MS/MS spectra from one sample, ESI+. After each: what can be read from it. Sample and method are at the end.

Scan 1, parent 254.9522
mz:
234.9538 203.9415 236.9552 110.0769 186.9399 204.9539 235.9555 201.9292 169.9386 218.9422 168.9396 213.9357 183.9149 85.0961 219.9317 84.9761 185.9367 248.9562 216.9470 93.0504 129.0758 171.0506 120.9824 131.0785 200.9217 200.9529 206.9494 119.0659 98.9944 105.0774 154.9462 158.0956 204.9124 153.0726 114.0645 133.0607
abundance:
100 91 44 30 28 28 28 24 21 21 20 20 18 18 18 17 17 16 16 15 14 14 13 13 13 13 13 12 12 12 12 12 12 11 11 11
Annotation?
Likely inorganic or metal-containing ion. This scan alone may not settle the call. tR 2.3 min.

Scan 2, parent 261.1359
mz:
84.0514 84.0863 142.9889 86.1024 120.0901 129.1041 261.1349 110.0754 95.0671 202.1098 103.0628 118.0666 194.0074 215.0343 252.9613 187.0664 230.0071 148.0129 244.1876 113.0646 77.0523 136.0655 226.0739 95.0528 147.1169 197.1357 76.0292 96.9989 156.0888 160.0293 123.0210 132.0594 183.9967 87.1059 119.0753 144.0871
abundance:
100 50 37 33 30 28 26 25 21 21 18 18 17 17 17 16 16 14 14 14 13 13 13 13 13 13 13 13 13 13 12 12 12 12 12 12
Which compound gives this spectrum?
No confident match or formula. tR 2.4 min.

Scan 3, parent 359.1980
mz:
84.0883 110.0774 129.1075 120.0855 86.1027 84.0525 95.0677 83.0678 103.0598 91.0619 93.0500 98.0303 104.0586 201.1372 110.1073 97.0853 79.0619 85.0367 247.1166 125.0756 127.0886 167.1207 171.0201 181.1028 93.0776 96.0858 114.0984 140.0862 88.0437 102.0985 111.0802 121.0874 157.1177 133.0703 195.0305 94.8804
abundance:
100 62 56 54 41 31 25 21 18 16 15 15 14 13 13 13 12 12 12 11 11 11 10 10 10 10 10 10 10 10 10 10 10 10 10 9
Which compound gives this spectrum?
Unknown. tR 2.4 min.

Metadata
Organism: Mus musculus
Instrument: impact
Treatment: Leishmania major infection
Time: 8 weeks post-infection
Material: ear tissue, lesion-adjacent edge or matched edge
Extract: aqueous (50% methanol)
Title: Leishmania major ear infection Apr 2017
